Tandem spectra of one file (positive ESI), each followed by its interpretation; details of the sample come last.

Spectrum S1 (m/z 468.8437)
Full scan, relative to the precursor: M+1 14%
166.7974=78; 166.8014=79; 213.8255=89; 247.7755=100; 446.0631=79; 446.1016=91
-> Reads as inorganic or metal-containing ion. Observed at 20.1 min. Collision energy 25.

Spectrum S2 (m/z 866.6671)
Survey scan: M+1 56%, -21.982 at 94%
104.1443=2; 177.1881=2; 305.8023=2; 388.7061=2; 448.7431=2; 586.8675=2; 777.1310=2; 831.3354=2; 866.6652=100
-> Ion formula C48H93NNaO10+; adduct and structure open. Another ion of the same compound would help confirm this. Observed at 21.1 min. Collision energy 25.

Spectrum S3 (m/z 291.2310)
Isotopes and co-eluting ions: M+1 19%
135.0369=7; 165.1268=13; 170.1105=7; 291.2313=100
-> Best ion formula, uncertain: C19H31O2+. Observed at 19.2 min. Collision energy 25.

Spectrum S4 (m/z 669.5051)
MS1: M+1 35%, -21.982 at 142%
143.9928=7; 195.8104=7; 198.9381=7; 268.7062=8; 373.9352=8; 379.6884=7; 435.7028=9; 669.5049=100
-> Reads as inorganic or metal-containing ion. Observed at 20.2 min. Collision energy 25.

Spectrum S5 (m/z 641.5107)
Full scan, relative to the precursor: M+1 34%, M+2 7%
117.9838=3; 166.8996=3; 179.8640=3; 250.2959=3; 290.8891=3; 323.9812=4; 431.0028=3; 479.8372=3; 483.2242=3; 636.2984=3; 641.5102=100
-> Reads as inorganic or metal-containing ion. Observed at 20.6 min. Collision energy 25.

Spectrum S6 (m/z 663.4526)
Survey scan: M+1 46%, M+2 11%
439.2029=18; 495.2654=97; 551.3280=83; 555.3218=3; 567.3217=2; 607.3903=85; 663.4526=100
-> Ion formula C42H64O4P+; adduct and structure open. Observed at 19.7 min. Collision energy 25.

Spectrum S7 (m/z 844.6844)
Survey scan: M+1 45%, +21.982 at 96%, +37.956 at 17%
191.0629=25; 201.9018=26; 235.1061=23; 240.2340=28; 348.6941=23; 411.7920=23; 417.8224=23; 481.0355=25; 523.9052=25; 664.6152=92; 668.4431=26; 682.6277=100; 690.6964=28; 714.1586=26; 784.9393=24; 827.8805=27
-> Ion formula C48H94NO10+; adduct and structure open. This scan alone may not settle the call. Observed at 21.0 min. Collision energy 25.

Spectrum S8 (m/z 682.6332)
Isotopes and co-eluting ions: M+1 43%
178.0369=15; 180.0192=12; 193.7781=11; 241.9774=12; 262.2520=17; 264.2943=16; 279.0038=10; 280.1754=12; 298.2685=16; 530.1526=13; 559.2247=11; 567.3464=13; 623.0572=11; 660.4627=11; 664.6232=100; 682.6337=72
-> Best ion formula, uncertain: C42H84NO5+. Observed at 21.1 min. Collision energy 25.

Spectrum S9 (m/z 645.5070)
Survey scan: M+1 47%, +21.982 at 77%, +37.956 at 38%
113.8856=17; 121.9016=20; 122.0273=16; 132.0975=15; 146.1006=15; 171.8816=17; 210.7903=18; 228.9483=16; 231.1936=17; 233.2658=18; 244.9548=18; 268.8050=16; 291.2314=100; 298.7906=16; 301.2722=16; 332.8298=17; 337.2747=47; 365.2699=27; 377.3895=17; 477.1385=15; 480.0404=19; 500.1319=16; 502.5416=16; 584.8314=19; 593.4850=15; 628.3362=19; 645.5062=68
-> Best ion formula, uncertain: C40H69O6+. This scan alone may not settle the call. Much of the strong signal is not assigned to this ion. Observed at 19.2 min. Collision energy 25.

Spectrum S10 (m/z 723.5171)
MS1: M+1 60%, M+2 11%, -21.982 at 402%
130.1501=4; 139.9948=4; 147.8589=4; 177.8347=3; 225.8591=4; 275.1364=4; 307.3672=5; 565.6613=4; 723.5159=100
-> Ion formula C43H72NaO7+; adduct and structure open. Another ion of the same compound would help confirm this. Observed at 19.3 min. Collision energy 25.

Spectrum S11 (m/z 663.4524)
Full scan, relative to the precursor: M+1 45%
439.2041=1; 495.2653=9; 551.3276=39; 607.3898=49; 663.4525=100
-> Likely Tris(2,4-di-tert-butylphenyl)phosphate, CC(C)(C)c1ccc(OP(=O)(Oc2ccc(C(C)(C)C)cc2C(C)(C)C)Oc2ccc(C(C)(C)C)cc2C(C)(C)C)c(C(C)(C)C)c1 (C42H63O4P, [M+H]+). Observed at 20.3 min. Collision energy 25.
Ranked candidates for C42H63O4P [M+H]+: Tris(2,4-di-tert-butylphenyl)phosphate, CC(C)(C)c1ccc(OP(=O)(Oc2ccc(C(C)(C)C)cc2C(C)(C)C)Oc2ccc(C(C)(C)C)cc2C(C)(C)C)c(C(C)(C)C)c1, p=0.78; not listed, p=0.22
Fragment ions: 607.3898: C38H56O4P+; 663.4525: C42H64O4P+ precursor

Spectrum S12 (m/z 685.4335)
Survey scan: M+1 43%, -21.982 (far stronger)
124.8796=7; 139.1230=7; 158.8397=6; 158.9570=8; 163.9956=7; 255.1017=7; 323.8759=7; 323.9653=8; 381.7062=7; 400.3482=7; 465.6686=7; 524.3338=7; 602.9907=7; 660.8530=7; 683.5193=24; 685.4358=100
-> Ion formula C42H63NaO4P+; adduct and structure open. Another ion of the same compound would help confirm this. Observed at 20.4 min. Collision energy 25.

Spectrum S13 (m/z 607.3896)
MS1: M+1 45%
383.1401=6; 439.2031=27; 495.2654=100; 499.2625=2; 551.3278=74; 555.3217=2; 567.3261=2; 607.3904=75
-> Likely formula C38H55O4P ([M+H]+, ion C38H56O4P+). Observed at 19.8 min. Collision energy 25.

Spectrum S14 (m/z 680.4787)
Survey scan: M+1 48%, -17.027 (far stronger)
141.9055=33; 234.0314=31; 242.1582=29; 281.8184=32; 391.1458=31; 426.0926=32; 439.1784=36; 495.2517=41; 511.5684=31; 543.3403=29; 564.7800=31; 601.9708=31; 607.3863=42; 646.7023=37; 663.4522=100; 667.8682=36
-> Tentatively Tris(2,4-di-tert-butylphenyl)phosphate, CC(C)(C)c1ccc(OP(=O)(Oc2ccc(C(C)(C)C)cc2C(C)(C)C)Oc2ccc(C(C)(C)C)cc2C(C)(C)C)c(C(C)(C)C)c1 (C42H63O4P, [M+NH4]+). Much of the strong signal is not assigned to this ion. Observed at 19.8 min. Collision energy 25.

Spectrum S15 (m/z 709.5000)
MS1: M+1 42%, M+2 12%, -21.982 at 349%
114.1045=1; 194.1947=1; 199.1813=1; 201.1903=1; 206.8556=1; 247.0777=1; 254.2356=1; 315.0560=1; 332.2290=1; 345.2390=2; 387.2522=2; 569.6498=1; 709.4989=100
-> Ion formula C42H70NaO7+; adduct and structure open. Another ion of the same compound would help confirm this. Observed at 19.0 min. Collision energy 25.

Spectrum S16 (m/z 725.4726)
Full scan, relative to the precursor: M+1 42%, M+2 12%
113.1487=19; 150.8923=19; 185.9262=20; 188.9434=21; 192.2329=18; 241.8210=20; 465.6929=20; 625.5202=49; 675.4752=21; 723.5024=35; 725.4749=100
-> Best ion formula, uncertain: C42H70KO7+. Another ion of the same compound would help confirm this. Observed at 19.1 min. Collision energy 25.

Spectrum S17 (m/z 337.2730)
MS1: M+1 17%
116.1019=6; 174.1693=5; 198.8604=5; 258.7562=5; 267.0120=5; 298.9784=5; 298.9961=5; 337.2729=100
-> Ion formula C21H37O3+; adduct and structure open. This scan alone may not settle the call. Observed at 20.5 min. Collision energy 25.

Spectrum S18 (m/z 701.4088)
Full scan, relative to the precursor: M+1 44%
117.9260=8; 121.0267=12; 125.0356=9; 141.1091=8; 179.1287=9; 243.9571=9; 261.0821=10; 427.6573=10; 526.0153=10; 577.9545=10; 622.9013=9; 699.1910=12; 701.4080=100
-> Best ion formula, uncertain: C42H63KO4P+. Another ion of the same compound would help confirm this. Observed at 20.0 min. Collision energy 25.

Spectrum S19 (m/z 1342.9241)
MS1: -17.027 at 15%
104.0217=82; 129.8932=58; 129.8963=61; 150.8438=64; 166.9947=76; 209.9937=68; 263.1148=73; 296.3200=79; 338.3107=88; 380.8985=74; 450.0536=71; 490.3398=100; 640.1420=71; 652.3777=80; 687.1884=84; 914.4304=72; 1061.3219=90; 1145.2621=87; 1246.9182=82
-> Best ion formula, uncertain: C84H130NO8P2+. Another ion of the same compound would help confirm this. Much of the strong signal is not assigned to this ion. Observed at 19.9 min. Collision energy 25.

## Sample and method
Source: Hevea collina
Mass spectrometer: Thermo LTQ XL
Method: positive mode, reversed phase C18
Material: latex
Sample: chromatography: Reversed phase; CERI L-column3 C18 Metal-Free column (100 x 2mm, 2µm); species: H. collina
Data set: Comprehensive lipidomic analysis of six Hevea species and varieties related to latex biosynthesis
